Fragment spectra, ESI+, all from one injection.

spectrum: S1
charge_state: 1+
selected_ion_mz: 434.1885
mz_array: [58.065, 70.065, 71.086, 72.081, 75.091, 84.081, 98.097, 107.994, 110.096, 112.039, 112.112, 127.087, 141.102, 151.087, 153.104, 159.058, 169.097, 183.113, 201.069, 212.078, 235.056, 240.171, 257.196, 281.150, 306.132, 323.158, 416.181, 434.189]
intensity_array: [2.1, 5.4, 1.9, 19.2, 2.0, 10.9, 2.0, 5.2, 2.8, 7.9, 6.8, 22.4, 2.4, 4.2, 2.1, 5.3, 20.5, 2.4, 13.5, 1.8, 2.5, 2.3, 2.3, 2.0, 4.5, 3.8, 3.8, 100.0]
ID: C17H32N5O4S2+; most likely C17H31N5O4S2 as [M+H]+. No structure assigned. Estimated probability 0.84. Elutes at 1.2 min.
Fragment ions: 58.065 = C3H8N+; 70.065 = C4H8N+; 71.086 = C5H11+; 72.081 = C4H10N+; 75.091 = C3H11N2+; 84.081 = C5H10N+; 98.097 = C6H12N+; 107.994 = C2H6NS2+; 110.096 = C7H12N+; 112.039 = C5H6NO2+; 112.112 = C7H14N+; 127.087 = C6H11N2O+; 141.102 = C7H13N2O+; 151.087 = C8H11N2O+; 159.058 = C6H11N2OS+; 169.097 = C8H13N2O2+; 183.113 = C9H15N2O2+; 212.078 = C7H10N5O3+; 235.056 = C8H15N2O2S2+; 240.171 = C12H22N3O2+; 257.196 = C12H25N4O2+; 281.150 = C14H21N2O4+; 434.189 = precursor

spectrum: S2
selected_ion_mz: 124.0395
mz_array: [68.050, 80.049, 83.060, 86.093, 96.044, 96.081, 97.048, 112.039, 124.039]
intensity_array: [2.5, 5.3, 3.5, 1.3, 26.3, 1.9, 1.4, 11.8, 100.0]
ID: C6H6NO2+; most likely C6H5NO2 as [M+H]+. No structure assigned. Estimated probability 0.79. Elutes at 1.2 min.
Fragment ions: 68.050 = C4H6N+ loss of C2O2; 80.049 = C5H6N+ loss of CO2; 96.044 = C5H6NO+ loss of CO; 124.039 = precursor

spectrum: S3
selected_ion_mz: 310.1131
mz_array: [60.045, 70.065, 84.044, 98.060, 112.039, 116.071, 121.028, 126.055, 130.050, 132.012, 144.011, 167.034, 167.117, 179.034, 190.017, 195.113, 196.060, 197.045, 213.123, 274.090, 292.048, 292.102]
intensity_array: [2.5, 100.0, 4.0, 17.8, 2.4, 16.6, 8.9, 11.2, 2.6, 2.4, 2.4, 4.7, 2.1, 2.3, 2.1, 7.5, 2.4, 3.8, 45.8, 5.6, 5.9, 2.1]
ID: Likely N-acetylneuraminate, CC(=O)NC1C(O)CC(O)(C(=O)O)OC1C(O)C(O)CO or a close isomer (C11H19NO9, [M+H]+). Estimated probability 0.74. Elutes at 1.2 min.
Candidates for C11H19NO9 [M+H]+, with the chance of each: Aceneuramic acid, CC(=O)NC(C(O)CC(=O)C(=O)O)C(O)C(O)C(O)CO: 0.30; N-acetylneuraminate, CC(=O)NC1C(O)CC(O)(C(=O)O)OC1C(O)C(O)CO: 0.30; 9-O-acetylneuraminic acid, CC(=O)OCC(O)C(O)C1OC(O)(C(=O)O)CC(O)C1N: 0.07; CC(=O)NC1C(O)CC(O)(C(=O)O)OC(C(O)CO)C1O: 0.04; CC(=O)NC1C(C(=O)O)OC(C(O)C(O)CO)C(O)C1O: 0.04; none of these: 0.25
Fragment ions: 70.065 = C4H8N+; 84.044 = C4H6NO+; 98.060 = C5H8NO+; 116.071 = C5H10NO2+; 121.028 = C7H5O2+; 126.055 = C6H8NO2+; 167.034 = C8H7O4+

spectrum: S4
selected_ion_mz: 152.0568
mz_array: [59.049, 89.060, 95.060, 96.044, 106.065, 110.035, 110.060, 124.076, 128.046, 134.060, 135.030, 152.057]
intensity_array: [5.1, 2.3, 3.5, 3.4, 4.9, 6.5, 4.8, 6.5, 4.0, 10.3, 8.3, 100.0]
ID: Composition C5H6N5O+; not identified further. Elutes at 1.3 min.

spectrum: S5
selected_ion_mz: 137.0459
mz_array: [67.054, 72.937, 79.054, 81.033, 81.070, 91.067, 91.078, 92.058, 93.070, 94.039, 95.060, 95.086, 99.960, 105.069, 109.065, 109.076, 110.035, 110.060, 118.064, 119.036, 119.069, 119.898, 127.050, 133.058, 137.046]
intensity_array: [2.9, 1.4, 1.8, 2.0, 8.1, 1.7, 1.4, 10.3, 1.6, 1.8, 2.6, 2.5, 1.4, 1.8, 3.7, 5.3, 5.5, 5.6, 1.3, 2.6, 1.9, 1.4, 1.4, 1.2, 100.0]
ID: Composition C5H5N4O+; not identified further. Elutes at 1.3 min.

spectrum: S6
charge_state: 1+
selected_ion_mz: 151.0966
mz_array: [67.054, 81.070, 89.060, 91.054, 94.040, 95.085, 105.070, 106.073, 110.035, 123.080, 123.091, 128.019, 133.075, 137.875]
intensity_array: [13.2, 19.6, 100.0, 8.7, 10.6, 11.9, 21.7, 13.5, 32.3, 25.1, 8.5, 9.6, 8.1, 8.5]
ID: Composition C6H15O4+; not identified further. This scan alone may not settle the call. Elutes at 1.3 min.

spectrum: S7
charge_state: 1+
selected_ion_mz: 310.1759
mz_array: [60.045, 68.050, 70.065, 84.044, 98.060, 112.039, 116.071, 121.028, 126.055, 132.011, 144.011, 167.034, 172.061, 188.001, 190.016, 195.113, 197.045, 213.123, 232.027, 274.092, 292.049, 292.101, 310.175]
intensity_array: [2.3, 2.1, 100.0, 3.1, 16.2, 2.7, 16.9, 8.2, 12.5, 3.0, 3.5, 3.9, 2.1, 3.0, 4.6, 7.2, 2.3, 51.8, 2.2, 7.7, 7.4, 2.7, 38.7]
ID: Likely Pro-Pro-Pro, O=C(O)C1CCCN1C(=O)C1CCCN1C(=O)C1CCCN1 or a close isomer (C15H23N3O4, [M+H]+). Estimated probability 0.77. Elutes at 1.3 min.
Candidates for C15H23N3O4 [M+H]+, with the chance of each: Pro-Pro-Pro, O=C(O)C1CCCN1C(=O)C1CCCN1C(=O)C1CCCN1: 0.77; none of these: 0.23
Fragment ions: 70.065 = C4H8N+; 98.060 = C5H8NO+; 116.071 = C5H10NO2+; 121.028 = C7H5O2+; 126.055 = C6H8NO2+; 195.113 = C10H15N2O2+; 213.123 = C10H17N2O3+ loss of C5H7NO; 310.175 = precursor

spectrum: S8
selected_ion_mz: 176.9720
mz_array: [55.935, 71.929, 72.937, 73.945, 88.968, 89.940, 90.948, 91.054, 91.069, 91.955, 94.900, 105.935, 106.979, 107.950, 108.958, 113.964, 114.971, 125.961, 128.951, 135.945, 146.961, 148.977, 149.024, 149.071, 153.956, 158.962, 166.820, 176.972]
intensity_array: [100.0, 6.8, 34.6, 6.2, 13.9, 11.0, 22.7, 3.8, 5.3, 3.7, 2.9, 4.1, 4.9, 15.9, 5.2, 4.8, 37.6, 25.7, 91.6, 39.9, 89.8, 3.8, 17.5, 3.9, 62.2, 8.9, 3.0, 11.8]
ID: Reads as inorganic or metal-containing ion. Estimated probability 0.80. Elutes at 1.3 min.

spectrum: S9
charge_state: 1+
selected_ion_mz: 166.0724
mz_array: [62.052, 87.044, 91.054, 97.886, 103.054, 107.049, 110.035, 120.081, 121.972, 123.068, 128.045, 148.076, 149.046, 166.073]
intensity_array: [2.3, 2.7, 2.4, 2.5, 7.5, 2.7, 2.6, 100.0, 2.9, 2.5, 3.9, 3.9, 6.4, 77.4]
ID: Tentative composition C6H8N5O+. Much of the strong signal is not assigned to this ion. Elutes at 1.3 min.

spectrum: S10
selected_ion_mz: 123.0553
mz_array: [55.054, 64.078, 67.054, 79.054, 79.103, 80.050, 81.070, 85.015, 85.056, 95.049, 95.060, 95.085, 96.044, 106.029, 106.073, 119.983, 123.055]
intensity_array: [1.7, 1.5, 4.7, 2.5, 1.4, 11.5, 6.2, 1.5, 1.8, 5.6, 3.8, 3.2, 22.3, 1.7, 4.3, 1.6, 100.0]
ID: [M+H]+ of C6H6N2O, probably Nicotinamide, NC(=O)c1cccnc1. Likely class: Pyridines and derivatives. Estimated probability 0.85. Elutes at 1.3 min.
Candidates for C6H6N2O [M+H]+, with the chance of each: Nicotinamide, NC(=O)c1cccnc1: 0.85; Isonicotinamide, NC(=O)c1ccncc1: 0.05; none of these: 0.10
Fragment ions: 55.054 = C4H7+ loss of C2N2O; 67.054 = C5H7+ loss of CN2O; 80.050 = C5H6N+ loss of HNCO; 95.060 = C5H7N2+ loss of CO; 96.044 = C5H6NO+ loss of HCN; 106.029 = C6H4NO+ loss of NH3; 123.055 = precursor

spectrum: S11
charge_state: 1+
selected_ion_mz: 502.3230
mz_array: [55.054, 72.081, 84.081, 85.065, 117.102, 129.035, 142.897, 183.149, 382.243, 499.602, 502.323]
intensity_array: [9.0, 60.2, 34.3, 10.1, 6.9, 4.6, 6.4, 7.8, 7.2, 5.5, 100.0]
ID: Candidate ion formulas, none certain: C23H44N5O7+, score 0.09. By mass alone: 117.102 C5H13N2O+, 85.065 C5H9O+, 84.081 C5H10N+, 72.081 C4H10N+, 55.054 C4H7+. Commonly read as 84.081 (lysine or pipecolate immonium), though other structures fit. Elutes at 1.3 min.

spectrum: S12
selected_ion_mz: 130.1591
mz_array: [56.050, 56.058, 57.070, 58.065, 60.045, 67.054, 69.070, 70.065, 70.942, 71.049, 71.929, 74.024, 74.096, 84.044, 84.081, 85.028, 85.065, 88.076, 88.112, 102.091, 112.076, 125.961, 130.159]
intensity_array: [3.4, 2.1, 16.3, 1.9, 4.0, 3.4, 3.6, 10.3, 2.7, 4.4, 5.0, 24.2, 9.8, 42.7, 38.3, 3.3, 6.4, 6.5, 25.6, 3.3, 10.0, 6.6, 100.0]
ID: Composition C8H20N+; not identified further. Elutes at 1.3 min.

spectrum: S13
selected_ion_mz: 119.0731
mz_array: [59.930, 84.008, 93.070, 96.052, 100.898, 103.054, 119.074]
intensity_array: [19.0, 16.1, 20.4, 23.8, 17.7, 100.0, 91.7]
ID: By mass alone: 103.054 C8H7+. Elutes at 1.4 min.

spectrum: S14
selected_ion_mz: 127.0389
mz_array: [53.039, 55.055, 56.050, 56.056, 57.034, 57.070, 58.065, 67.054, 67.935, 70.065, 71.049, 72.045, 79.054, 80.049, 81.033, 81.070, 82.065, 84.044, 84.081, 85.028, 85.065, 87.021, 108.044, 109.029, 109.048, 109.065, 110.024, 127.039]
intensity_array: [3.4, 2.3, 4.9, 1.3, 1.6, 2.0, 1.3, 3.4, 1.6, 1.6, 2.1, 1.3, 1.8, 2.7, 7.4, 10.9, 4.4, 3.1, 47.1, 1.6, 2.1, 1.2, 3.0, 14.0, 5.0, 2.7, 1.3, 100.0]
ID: Precursor loses H2O to 109.029, CH2O2 to 81.033. By mass alone: 109.029 C6H5O2+, 81.033 C5H5O+, 67.054 C5H7+, 53.039 C4H5+. Elutes at 1.5 min.

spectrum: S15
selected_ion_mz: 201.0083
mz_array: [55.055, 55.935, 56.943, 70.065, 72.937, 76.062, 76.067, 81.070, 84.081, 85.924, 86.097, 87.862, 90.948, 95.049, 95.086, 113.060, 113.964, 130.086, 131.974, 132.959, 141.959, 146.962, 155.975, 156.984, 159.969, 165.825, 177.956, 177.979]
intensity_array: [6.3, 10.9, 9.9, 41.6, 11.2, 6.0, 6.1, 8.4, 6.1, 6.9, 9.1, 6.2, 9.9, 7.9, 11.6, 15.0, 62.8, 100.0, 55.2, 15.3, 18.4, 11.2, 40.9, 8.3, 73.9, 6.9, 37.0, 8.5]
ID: Reads as inorganic or metal-containing ion. Estimated probability 0.80. Elutes at 1.5 min.

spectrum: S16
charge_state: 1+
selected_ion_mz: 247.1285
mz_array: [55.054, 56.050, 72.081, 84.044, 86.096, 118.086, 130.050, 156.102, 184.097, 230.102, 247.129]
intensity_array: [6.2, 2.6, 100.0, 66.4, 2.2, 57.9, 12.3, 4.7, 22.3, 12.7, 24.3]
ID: [M+H]+ of C10H18N2O5, probably gamma-glutamylvaline, CC(C)C(NC(=O)CCC(N)C(=O)O)C(=O)O. Estimated probability 0.71. Elutes at 1.5 min.
Candidates for C10H18N2O5 [M+H]+, with the chance of each: gamma-glutamylvaline, CC(C)C(NC(=O)CCC(N)C(=O)O)C(=O)O: 0.71; 2-amino-5-[[(1S)-1-carboxybutyl]amino]-5-oxopentanoic acid, CCCC(NC(=O)CCC(N)C(=O)O)C(=O)O: 0.04; none of these: 0.25
Fragment ions: 55.054 = C4H7+; 72.081 = C4H10N+ valine immonium; 84.044 = C4H6NO+; 118.086 = C5H12NO2+ (*NC(C(=O)O)C(C)C); 130.050 = C5H8NO3+ (*C(=O)CCC(N)C(=O)O); 156.102 = C8H14NO2+ loss of C2H5NO3; 184.097 = C9H14NO3+ loss of CH5NO2; 230.102 = C10H16NO5+ loss of NH3; 247.129 = precursor

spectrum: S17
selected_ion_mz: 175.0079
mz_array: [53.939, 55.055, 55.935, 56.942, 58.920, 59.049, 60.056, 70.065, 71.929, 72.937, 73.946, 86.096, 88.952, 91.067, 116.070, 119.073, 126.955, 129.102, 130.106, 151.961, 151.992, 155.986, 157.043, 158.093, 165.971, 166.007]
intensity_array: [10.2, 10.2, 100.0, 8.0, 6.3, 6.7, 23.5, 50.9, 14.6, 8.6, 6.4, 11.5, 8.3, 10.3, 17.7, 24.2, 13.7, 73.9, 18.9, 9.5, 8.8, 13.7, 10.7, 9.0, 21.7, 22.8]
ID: Likely iron adduct ion: FeC8H9N+. Estimated probability 0.96. Elutes at 1.6 min.

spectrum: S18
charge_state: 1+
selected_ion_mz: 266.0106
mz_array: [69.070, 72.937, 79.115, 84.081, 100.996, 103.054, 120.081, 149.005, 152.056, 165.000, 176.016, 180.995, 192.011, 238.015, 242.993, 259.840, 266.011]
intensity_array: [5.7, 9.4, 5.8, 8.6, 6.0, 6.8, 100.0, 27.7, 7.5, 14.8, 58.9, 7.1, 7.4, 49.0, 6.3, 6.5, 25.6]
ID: Likely iron adduct ion: FeC10H12NO4+. Estimated probability 0.74. Elutes at 1.6 min.

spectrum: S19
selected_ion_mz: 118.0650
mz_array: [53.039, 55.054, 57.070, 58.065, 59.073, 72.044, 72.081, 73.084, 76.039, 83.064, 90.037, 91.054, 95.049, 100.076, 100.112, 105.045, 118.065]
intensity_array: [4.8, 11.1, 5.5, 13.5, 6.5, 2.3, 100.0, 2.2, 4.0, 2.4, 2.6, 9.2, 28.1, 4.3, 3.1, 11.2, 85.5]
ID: Tentative composition C8H8N+. Elutes at 1.6 min.

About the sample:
Organism or sample type: Mus musculus
Instrument: Q Exactive
Preparation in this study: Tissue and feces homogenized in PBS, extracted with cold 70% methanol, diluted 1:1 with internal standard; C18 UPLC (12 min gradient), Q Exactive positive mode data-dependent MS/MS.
Extract: 70% methanol
Material: ileum
Project: BAAT knockout mouse metabolome
